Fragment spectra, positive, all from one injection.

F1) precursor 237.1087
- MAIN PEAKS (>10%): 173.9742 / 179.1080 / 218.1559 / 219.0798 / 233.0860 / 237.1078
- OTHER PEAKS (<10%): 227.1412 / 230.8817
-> Ion formula probably C11H18NaO4+. A better scan would help confirm this. RT = 227 s

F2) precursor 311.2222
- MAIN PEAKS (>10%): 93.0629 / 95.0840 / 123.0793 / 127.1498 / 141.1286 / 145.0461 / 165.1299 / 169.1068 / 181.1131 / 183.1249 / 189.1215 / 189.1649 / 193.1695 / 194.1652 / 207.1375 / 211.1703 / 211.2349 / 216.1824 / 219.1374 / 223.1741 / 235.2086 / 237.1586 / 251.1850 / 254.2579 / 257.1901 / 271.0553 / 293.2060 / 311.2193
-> Ion formula C18H31O4+; adduct and structure open. A better scan would help confirm this. Much of the strong signal is not assigned to this ion. RT = 229 s

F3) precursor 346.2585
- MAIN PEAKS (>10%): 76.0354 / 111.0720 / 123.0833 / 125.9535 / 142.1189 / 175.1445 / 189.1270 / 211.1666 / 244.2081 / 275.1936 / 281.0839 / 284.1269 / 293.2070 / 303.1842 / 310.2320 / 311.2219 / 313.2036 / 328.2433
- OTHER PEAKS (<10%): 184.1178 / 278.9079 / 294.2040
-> Ion formula probably C18H36NO5+. Much of the strong signal is not assigned to this ion. RT = 229 s

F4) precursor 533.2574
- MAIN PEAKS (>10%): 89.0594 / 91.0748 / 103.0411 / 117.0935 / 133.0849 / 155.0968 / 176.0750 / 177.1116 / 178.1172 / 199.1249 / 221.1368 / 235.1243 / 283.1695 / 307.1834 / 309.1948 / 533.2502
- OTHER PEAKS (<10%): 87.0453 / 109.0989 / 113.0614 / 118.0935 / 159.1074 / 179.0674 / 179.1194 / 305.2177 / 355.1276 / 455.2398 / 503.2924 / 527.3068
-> Small ions: 91.0748 C4H11O2+, 89.0594 C4H9O2+. RT = 230 s

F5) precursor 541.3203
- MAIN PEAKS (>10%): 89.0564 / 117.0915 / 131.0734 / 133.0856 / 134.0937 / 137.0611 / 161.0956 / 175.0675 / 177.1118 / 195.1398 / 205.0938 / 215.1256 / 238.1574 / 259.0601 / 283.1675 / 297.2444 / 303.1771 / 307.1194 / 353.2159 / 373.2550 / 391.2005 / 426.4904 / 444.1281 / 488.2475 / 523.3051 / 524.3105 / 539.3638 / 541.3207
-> Ion formula probably C25H49O12+. (p = 0.66). RT = 230 s.
Structure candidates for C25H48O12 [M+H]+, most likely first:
15% C#CCOCCOCCOCCOCCOCCOCCOCCOCCOCCOCCOCCO
85% something else
Peaks:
541.3207 = C25H49O12+ precursor
373.2550 = C20H37O6+
353.2159 = C16H33O8+
297.2444 = C18H33O3+
283.1675 = C19H23O2+
259.0601 = C14H11O5+
215.1256 = C11H19O4+
177.1118 = C8H17O4+
161.0956 = C11H13O+
133.0856 = C6H13O3+
117.0915 = C6H13O2+

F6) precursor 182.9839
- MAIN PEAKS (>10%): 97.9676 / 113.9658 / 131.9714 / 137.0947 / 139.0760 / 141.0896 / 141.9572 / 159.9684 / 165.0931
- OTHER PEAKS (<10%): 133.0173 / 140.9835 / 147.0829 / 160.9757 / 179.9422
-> Likely inorganic or metal-containing ion. (p = 0.80). RT = 232 s

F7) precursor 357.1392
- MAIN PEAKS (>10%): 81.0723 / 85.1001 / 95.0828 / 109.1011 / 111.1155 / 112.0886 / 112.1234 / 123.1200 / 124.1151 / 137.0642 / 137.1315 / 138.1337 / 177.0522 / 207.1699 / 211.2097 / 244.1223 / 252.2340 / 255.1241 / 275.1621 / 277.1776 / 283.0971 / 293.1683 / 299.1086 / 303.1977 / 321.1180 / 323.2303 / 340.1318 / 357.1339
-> Neutral losses: 2 H2O to 321.1180. Small ions: 111.1155 C8H15+, 109.1011 C8H13+, 85.1001 C6H13+. RT = 233 s

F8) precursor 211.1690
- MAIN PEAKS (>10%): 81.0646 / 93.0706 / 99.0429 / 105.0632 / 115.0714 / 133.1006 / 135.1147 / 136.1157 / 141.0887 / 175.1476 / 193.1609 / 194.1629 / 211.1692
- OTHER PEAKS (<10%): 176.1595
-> Ion formula C13H23O2+; adduct and structure open. A better scan would help confirm this. RT = 234 s

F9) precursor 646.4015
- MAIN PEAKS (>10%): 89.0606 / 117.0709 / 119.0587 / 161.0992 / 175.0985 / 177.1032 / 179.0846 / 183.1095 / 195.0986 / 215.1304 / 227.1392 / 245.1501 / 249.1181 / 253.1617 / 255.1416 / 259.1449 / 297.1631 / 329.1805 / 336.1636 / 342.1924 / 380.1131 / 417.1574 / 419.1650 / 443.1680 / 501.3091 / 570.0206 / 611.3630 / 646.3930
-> Ion formula C29H60NO14+; adduct and structure open. A better scan would help confirm this. (p = 0.93). RT = 235 s.
Peaks:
646.3930 = C29H60NO14+ precursor
611.3630 = C29H55O13+ (loss of H2O + NH3)
501.3091 = C26H45O9+
417.1574 = C15H29O13+
342.1924 = C17H28NO6+
336.1636 = C14H26NO8+
329.1805 = C13H29O9+
297.1631 = C23H21+
255.1416 = C10H23O7+
179.0846 = C14H11+
117.0709 = C9H9+
89.0606 = C4H9O2+

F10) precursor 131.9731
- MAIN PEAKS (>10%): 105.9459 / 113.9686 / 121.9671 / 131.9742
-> Likely inorganic or metal-containing ion. (p = 0.80). RT = 235 s

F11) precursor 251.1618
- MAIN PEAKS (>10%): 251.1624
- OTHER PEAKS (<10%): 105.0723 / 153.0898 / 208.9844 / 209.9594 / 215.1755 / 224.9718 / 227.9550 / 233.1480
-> Ion formula probably C13H24NaO3+. A better scan would help confirm this. RT = 236 s

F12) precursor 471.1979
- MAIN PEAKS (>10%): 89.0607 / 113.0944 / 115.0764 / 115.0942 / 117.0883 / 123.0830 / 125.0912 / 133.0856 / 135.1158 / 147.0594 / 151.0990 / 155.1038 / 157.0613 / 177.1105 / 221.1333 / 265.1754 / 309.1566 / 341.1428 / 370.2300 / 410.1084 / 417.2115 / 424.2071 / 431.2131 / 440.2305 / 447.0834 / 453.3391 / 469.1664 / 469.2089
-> Ion formula probably C24H32NaO8+. Much of the strong signal is not assigned to this ion. RT = 237 s

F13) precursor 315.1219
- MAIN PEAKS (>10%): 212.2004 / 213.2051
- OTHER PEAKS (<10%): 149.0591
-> Ion formula probably C18H19O5+. A better scan would help confirm this. Much of the strong signal is not assigned to this ion. RT = 238 s

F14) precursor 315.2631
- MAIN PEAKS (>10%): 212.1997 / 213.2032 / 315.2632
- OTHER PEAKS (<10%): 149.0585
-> Tentatively 2-[3-(decanoylamino)propyl-dimethylazaniumyl]acetate, CCCCCCCCCC(=O)NCCC[N+](C)(C)CC(=O)[O-] (C17H34N2O3, [M+H]+). (p = 0.68). RT = 242 s.
Structure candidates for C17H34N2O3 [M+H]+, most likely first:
68% 2-[3-(decanoylamino)propyl-dimethylazaniumyl]acetate, CCCCCCCCCC(=O)NCCC[N+](C)(C)CC(=O)[O-]
32% something else
Peaks:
315.2632 = C17H35N2O3+ precursor
212.1997 = C13H26NO+

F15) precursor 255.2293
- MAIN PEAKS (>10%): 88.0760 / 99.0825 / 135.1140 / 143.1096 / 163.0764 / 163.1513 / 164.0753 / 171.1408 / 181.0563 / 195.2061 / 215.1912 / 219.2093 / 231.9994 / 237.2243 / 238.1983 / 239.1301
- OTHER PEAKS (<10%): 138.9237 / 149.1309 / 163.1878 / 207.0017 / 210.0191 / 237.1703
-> Ion formula C16H31O2+; adduct and structure open. A better scan would help confirm this. Much of the strong signal is not assigned to this ion. RT = 243 s

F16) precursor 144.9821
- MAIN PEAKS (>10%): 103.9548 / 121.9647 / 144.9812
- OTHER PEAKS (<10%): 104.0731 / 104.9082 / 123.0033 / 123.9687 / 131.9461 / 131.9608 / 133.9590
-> Likely inorganic or metal-containing ion. (p = 0.80). RT = 243 s

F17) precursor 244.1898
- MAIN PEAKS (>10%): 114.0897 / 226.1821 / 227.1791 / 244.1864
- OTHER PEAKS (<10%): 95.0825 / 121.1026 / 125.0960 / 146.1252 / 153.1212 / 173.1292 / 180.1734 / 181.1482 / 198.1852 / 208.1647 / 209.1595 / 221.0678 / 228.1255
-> Ion formula C13H26NO3+; adduct and structure open. A better scan would help confirm this. RT = 244 s

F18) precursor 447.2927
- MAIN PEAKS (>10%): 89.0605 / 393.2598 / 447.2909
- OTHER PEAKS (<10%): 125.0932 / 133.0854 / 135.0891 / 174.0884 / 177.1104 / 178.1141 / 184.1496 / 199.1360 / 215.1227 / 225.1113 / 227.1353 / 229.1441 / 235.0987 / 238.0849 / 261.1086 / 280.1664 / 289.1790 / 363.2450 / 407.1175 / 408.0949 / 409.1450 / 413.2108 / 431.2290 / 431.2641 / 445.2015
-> Ion formula probably C21H44NaO8+. This ion alone may not settle the call. RT = 244 s

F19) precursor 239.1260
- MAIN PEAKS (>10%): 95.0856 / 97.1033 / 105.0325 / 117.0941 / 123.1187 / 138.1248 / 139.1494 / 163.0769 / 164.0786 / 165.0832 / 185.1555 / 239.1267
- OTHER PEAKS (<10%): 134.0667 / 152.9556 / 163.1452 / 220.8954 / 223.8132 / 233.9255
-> Ion formula C13H19O4+; adduct and structure open. A better scan would help confirm this. RT = 245 s

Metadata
Organism or sample type: Homo sapiens
Mass spectrometer: maXis
Preparation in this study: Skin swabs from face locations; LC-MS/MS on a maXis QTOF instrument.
Sample metadata: time: day 14, 88 hours after use; treatment: Colgate facial cleanser; material: facial skin swab
Study: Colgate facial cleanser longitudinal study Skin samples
Keywords: Facial cleanser, skin, temporal
